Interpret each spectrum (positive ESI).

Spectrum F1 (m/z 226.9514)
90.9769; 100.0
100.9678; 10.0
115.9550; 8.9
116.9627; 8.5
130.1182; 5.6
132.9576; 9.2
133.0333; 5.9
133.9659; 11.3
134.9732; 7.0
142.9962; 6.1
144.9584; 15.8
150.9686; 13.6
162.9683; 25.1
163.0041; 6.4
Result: Reads as inorganic or metal-containing ion. tR 0.4 min.

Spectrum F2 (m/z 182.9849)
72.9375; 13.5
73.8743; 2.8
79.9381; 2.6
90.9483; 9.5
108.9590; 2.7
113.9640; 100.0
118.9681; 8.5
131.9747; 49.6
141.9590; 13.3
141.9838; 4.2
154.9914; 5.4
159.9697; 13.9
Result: Reads as inorganic or metal-containing ion. tR 8.4 min.

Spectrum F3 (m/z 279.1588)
57.0708; 4.7 <C4H9+>
61.0226; 3.5
80.9487; 14.1
149.0238; 100.0 <C8H5O3+ loss of C8H18O>
204.8587; 4.5
219.0588; 14.4
Result: Tentatively Dibutyl phthalate, CCCCOC(=O)c1ccccc1C(=O)OCCCC or a related isomer (C16H22O4, [M+H]+). Class: Benzene and substituted derivatives. tR 3.3 min.
Candidates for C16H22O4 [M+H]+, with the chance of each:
  Dibutyl phthalate, CCCCOC(=O)c1ccccc1C(=O)OCCCC, p=0.61
  Diisobutyl phthalate, CC(C)COC(=O)c1ccccc1C(=O)OCC(C)C, p=0.08
  none of these, p=0.31

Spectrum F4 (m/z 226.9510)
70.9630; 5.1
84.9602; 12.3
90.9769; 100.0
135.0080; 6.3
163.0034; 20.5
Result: Reads as inorganic or metal-containing ion. tR 3.7 min.

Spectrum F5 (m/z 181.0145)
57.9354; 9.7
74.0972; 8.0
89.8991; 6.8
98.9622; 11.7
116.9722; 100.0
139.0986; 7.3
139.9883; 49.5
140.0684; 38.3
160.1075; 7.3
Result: Reads as inorganic or metal-containing ion. tR 6.1 min.

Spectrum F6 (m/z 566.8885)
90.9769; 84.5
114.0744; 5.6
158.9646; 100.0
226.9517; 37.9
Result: Reads as inorganic or metal-containing ion. tR 7.8 min.

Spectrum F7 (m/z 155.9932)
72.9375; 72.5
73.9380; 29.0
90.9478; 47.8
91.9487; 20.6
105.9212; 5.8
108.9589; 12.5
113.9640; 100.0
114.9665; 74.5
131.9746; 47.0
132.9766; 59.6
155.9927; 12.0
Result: Reads as inorganic or metal-containing ion. tR 8.0 min.

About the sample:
MS platform: Q Exactive
Run type: blank
Method: Q Exactive
Project: ThermoFisher vial caps septum contaminants
